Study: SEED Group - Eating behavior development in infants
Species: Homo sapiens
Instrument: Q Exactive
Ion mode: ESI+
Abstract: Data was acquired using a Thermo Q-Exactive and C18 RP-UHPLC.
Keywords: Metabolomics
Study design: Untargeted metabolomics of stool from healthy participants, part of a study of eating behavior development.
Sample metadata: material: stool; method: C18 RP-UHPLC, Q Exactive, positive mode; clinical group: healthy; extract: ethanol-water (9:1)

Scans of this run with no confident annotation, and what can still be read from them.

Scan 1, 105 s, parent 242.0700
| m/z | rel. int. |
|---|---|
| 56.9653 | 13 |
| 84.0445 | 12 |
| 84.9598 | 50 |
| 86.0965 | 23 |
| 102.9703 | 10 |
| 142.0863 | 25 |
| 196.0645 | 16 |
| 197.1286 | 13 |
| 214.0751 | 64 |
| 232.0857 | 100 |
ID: Neutral losses: CO to 214.0751, CH2O2 to 196.0645. Low-mass fragments fit 86.0965 C5H12N+, 84.0445 C4H6NO+. Commonly read as 86.0965 (leucine or isoleucine immonium), though other structures fit. No formula scored well. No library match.

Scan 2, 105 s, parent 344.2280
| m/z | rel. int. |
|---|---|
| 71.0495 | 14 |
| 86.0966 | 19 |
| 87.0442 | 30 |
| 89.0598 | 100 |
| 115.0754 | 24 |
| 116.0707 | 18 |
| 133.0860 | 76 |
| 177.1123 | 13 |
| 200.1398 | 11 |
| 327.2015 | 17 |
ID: Likely heptaethylene glycol, OCCOCCOCCOCCOCCOCCOCCO (C14H30O8, [M+NH4]+). Confidence 0.87.
Annotated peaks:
- 71.0495 C4H7O+
- 87.0442 C4H7O2+
- 89.0598 C4H9O2+ (piece *CCOCCO)
- 115.0754 C6H11O2+
- 177.1123 C8H17O4+ (piece *CCOCCOCCOCCO)
- 327.2015 C14H31O8+
Possible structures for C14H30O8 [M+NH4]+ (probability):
- heptaethylene glycol, OCCOCCOCCOCCOCCOCCOCCO 87%
- none of these 13%

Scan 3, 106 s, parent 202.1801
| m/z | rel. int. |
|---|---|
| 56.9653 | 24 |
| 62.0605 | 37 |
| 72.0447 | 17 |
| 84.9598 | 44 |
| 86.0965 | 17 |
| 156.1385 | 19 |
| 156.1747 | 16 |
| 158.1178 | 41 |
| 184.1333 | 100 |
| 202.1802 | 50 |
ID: C11H24NO2+; most likely C11H23NO2 as [M+H]+. No structure assigned. Confidence 0.81.
Annotated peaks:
- 62.0605 C2H8NO+
- 72.0447 C3H6NO+
- 86.0965 C5H12N+
- 156.1385 C9H18NO+
- 156.1747 C10H22N+
- 158.1178 C8H16NO2+
- 202.1802 C11H24NO2+ precursor
Possible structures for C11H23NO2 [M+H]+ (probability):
- 4-Hydroxy-1-(2-hydroxyethyl)-2,2,6,6-tetramethylpiperidine, CC1(C)CC(O)CC(C)(C)N1CCO 16%
- N-(2-hydroxyethyl)nonanamide, CCCCCCCCC(=O)NCCO 7%
- none of these 77%

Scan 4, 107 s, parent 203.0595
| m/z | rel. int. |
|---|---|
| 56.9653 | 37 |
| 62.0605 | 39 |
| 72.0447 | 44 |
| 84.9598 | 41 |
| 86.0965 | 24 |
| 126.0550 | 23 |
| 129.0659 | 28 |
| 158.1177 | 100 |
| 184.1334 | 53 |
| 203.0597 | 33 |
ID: Probably not a sample metabolite as such: calcium adduct ion, CaC7H15O4+. A better scan would help confirm this. Confidence 0.66.

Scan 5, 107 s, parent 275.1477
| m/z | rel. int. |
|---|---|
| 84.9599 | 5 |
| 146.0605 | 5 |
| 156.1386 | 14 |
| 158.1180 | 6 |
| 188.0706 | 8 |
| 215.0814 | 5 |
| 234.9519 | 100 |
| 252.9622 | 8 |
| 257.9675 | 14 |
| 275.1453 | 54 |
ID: Likely inorganic or metal-containing ion. Confidence 0.80.

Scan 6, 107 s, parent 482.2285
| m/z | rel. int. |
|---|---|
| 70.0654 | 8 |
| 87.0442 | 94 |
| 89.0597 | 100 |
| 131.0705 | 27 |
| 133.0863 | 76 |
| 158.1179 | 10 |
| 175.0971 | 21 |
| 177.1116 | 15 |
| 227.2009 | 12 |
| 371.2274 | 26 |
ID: Low-mass fragments fit 158.1179 C8H16NO2+, 131.0705 C6H11O3+, 89.0597 C4H9O2+, 87.0442 C4H7O2+, 70.0654 C4H8N+. Commonly read as 89.0597 (polyethylene glycol unit), though other structures fit. No formula scored well. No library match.

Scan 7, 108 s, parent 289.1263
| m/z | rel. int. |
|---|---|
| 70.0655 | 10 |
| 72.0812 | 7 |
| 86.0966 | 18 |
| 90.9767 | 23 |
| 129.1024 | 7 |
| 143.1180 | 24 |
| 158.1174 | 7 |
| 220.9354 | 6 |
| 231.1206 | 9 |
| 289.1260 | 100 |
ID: Low-mass fragments fit 143.1180 C7H15N2O+, 129.1024 C6H13N2O+, 86.0966 C5H12N+, 72.0812 C4H10N+, 70.0655 C4H8N+. Commonly read as 86.0966 (leucine or isoleucine immonium), 70.0655 (proline immonium), though other structures fit. No formula scored well. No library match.

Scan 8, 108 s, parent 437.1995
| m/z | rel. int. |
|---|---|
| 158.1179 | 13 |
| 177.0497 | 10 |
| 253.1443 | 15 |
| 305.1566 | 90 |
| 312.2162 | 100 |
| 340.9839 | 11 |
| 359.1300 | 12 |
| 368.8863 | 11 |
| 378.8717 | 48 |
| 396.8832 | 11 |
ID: Neutral losses: C5H8O4 to 305.1566. Low-mass fragments fit 158.1179 C8H16NO2+. No formula scored well. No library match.

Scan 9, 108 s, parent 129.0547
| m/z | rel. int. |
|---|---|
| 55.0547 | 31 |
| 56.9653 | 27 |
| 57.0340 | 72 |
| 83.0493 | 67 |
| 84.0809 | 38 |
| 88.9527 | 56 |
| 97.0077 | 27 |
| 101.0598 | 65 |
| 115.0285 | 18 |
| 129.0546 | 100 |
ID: Neutral losses: CO to 101.0598, CH2O2 to 83.0493, C2H2O3 to 55.0547. Low-mass fragments fit 101.0598 C5H9O2+, 83.0493 C5H7O+, 57.0340 C3H5O+, 55.0547 C4H7+. No formula scored well. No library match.

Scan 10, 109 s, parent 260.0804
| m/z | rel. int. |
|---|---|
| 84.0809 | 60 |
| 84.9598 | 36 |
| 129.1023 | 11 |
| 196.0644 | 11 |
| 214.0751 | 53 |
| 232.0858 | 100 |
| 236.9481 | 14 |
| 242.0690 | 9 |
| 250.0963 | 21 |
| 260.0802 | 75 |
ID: Probably not a sample metabolite as such: calcium adduct ion, CaC9H18NO5+. Confidence 0.53.

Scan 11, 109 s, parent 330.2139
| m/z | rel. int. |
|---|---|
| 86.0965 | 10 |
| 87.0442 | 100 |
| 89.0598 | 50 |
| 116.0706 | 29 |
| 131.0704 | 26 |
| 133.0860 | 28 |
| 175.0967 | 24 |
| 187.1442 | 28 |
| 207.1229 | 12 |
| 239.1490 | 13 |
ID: Ion formula probably C13H32NO8+. This ion alone may not settle the call. Confidence 0.83.
Annotated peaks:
- 86.0965 C5H12N+
- 87.0442 C4H7O2+
- 89.0598 C4H9O2+
- 116.0706 C5H10NO2+
- 131.0704 C6H11O3+
- 175.0967 C8H15O4+
- 239.1490 C10H23O6+

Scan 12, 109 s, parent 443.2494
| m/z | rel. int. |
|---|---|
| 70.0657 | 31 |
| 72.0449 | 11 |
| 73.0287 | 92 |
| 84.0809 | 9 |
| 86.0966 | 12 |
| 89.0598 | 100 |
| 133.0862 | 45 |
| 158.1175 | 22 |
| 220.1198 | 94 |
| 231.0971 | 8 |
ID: C20H35N4O7+; most likely C20H34N4O7 as [M+H]+. No structure assigned. A better scan would help confirm this. Confidence 0.93.
Annotated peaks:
- 70.0657 C4H8N+
- 72.0449 C3H6NO+
- 73.0287 C3H5O2+
- 84.0809 C5H10N+
- 86.0966 C5H12N+
- 89.0598 C4H9O2+
- 158.1175 C8H16NO2+
- 220.1198 C12H16N2O2+•
- 231.0971 C9H15N2O5+

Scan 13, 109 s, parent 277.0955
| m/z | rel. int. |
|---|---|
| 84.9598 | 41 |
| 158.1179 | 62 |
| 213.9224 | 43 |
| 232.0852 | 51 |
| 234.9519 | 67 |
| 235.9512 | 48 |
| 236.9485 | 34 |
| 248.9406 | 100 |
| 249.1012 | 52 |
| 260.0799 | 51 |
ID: Probably not a sample metabolite as such: calcium adduct ion, CaC10H21O6+. Confidence 0.55.

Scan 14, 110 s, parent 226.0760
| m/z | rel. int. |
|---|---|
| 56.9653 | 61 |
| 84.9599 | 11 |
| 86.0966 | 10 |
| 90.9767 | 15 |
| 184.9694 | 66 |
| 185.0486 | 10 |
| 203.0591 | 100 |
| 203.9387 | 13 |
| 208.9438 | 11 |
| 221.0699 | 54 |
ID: Low-mass fragments fit 86.0966 C5H12N+. No formula scored well. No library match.

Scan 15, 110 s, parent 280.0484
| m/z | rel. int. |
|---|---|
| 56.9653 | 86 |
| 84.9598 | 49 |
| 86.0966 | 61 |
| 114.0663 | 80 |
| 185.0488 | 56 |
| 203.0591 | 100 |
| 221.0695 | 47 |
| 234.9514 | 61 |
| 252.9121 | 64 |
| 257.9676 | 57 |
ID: Low-mass fragments fit 86.0966 C5H12N+. Commonly read as 86.0966 (leucine or isoleucine immonium), though other structures fit. No formula scored well. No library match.
